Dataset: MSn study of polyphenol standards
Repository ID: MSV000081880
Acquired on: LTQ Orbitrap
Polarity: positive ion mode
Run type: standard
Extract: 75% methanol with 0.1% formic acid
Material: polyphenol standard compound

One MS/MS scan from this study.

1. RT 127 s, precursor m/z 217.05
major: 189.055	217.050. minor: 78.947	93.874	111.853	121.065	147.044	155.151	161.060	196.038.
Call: No annotation.
